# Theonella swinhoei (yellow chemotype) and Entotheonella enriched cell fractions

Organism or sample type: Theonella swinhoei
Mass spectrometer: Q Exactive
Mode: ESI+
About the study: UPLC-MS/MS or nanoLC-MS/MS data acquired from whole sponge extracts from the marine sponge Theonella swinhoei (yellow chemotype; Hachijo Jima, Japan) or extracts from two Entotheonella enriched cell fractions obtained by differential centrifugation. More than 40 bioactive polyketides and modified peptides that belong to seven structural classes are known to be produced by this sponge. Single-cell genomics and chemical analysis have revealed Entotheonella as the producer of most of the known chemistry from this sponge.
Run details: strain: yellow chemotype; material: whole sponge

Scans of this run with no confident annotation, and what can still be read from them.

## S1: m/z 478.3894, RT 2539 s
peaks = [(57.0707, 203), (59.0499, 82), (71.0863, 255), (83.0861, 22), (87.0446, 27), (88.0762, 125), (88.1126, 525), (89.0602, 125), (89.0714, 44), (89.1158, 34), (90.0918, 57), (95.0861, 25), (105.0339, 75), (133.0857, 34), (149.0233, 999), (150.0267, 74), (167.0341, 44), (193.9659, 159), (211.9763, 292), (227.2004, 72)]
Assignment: Small ions: 90.0918 C4H12NO+, 89.0602 C4H9O2+, 88.1126 C5H14N+, 88.0762 C4H10NO+, 71.0863 C5H11+, 59.0499 C3H7O+, 57.0707 C4H9+.

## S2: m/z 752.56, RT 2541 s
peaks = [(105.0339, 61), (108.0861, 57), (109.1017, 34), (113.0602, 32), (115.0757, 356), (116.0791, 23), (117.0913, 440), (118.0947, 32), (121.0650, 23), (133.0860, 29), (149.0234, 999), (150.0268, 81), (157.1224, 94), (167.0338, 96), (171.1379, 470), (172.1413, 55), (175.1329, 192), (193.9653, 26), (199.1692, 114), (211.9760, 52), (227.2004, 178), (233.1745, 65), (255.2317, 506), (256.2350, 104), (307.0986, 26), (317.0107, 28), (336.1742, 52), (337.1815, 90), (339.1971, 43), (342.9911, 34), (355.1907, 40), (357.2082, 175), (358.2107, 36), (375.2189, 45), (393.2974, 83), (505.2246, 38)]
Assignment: Small ions: 117.0913 C6H13O2+, 115.0757 C6H11O2+.

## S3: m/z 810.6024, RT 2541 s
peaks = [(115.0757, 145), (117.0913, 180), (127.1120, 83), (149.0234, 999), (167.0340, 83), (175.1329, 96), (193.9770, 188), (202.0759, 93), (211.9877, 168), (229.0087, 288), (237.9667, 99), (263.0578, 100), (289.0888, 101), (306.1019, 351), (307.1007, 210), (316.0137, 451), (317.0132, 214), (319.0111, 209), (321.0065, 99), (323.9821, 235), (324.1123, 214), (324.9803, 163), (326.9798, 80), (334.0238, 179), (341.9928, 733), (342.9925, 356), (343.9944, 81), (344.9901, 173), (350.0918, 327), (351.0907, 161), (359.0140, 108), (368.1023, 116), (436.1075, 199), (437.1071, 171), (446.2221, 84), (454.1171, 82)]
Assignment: Small ions: 127.1120 C8H15O+, 117.0913 C6H13O2+, 115.0757 C6H11O2+.

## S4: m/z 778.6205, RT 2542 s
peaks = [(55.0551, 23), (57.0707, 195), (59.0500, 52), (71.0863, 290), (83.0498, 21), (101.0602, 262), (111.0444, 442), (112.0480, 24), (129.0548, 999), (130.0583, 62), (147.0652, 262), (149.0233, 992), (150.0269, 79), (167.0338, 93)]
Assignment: Small ions: 129.0548 C6H9O3+, 111.0444 C6H7O2+, 101.0602 C5H9O2+, 71.0863 C5H11+, 59.0500 C3H7O+.

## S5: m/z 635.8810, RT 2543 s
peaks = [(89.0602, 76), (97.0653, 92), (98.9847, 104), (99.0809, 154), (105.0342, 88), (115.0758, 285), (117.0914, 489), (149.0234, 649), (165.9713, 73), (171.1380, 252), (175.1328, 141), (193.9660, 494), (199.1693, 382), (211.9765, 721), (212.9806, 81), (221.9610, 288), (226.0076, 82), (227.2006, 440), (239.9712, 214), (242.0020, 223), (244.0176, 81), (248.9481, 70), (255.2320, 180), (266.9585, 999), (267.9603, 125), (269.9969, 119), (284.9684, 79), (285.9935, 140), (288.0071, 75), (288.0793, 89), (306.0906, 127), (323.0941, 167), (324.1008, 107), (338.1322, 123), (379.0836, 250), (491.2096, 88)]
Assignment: Small ions: 117.0914 C6H13O2+, 115.0758 C6H11O2+, 99.0809 C6H11O+, 97.0653 C6H9O+, 89.0602 C4H9O2+.

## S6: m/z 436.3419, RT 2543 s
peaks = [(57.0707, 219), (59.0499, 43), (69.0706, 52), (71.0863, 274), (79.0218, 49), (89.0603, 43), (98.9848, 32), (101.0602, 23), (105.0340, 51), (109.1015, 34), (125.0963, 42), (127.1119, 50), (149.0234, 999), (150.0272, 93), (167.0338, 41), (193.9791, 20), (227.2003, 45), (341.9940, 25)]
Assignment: Small ions: 71.0863 C5H11+, 69.0706 C5H9+.

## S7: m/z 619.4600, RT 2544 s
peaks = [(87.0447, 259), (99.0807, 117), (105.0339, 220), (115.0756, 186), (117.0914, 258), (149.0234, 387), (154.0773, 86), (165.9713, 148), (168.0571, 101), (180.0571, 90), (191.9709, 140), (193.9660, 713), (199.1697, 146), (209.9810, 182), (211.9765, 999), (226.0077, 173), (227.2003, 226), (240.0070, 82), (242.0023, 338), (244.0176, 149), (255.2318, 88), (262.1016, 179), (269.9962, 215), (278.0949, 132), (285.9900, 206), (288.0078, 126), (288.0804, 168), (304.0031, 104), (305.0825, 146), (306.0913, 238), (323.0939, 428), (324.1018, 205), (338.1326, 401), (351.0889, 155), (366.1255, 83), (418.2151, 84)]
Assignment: Small ions: 117.0914 C6H13O2+, 115.0756 C6H11O2+, 99.0807 C6H11O+, 87.0447 C4H7O2+.

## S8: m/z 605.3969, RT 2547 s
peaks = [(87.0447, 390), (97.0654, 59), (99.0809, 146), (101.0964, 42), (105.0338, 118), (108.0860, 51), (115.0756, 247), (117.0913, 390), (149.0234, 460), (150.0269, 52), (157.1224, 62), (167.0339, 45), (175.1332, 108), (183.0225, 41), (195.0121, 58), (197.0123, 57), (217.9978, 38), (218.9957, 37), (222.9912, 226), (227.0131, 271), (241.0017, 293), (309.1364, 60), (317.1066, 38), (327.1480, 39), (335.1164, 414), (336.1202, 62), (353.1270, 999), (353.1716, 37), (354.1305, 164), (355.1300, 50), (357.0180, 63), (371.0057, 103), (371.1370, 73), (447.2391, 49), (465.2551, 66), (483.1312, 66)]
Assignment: Small ions: 117.0913 C6H13O2+, 115.0756 C6H11O2+, 99.0809 C6H11O+, 97.0654 C6H9O+, 87.0447 C4H7O2+.

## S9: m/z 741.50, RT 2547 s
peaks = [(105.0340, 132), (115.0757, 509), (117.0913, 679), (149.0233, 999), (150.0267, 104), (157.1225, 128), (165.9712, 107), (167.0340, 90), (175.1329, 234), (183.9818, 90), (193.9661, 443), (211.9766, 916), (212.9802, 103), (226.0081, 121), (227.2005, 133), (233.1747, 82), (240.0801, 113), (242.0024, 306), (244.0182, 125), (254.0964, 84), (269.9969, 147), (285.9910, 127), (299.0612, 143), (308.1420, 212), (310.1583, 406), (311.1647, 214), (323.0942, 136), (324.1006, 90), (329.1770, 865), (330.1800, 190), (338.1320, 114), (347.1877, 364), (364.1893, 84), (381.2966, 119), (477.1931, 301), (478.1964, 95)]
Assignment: Small ions: 117.0913 C6H13O2+, 115.0757 C6H11O2+.

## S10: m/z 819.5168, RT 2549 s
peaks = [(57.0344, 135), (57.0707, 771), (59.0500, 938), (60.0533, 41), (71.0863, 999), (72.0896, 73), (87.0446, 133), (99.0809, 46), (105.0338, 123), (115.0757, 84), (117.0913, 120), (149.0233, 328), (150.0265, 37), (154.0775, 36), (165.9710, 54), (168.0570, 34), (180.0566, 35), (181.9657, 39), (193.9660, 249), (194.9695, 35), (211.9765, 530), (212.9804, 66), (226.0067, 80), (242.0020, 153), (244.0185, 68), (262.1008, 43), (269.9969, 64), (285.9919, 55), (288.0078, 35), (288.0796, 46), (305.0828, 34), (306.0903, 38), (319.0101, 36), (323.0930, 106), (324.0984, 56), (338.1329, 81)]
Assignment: Small ions: 117.0913 C6H13O2+, 115.0757 C6H11O2+, 87.0446 C4H7O2+, 71.0863 C5H11+, 59.0500 C3H7O+.

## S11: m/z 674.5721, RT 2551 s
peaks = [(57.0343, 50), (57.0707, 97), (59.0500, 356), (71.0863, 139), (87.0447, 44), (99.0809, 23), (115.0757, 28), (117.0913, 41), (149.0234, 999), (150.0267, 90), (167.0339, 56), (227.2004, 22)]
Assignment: Small ions: 71.0863 C5H11+, 59.0500 C3H7O+.

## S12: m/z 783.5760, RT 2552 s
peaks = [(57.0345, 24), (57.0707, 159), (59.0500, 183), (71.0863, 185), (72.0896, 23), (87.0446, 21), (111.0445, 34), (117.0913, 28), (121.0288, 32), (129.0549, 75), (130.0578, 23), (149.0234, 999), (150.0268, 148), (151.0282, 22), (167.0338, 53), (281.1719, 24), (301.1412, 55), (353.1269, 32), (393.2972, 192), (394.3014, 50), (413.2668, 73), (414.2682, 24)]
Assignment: Small ions: 129.0549 C6H9O3+, 71.0863 C5H11+, 59.0500 C3H7O+.

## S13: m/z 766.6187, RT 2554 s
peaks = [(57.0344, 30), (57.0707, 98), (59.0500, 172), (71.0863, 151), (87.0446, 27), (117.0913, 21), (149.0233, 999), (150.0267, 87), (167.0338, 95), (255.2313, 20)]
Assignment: Small ions: 71.0863 C5H11+, 59.0500 C3H7O+, 57.0707 C4H9+.

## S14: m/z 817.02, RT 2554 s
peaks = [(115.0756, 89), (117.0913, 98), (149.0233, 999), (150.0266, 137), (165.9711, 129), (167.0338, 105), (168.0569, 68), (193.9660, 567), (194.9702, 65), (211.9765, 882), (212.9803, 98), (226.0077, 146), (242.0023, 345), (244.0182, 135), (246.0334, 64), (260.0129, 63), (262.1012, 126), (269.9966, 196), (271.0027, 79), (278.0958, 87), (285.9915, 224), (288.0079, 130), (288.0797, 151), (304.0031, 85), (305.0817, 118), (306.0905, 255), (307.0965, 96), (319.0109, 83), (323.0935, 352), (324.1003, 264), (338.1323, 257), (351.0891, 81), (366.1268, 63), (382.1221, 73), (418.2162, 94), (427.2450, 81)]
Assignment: Small ions: 117.0913 C6H13O2+, 115.0756 C6H11O2+.

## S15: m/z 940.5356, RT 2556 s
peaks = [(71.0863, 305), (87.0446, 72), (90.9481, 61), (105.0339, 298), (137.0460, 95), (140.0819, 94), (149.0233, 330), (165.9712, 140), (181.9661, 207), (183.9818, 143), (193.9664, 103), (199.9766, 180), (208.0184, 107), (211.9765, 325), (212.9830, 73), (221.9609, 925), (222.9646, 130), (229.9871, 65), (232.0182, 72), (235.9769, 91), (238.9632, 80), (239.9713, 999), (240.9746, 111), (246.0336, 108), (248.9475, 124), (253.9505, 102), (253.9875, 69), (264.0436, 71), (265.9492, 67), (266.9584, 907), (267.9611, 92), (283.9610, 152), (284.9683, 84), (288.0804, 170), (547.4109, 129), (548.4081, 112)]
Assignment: Small ions: 87.0446 C4H7O2+, 71.0863 C5H11+.
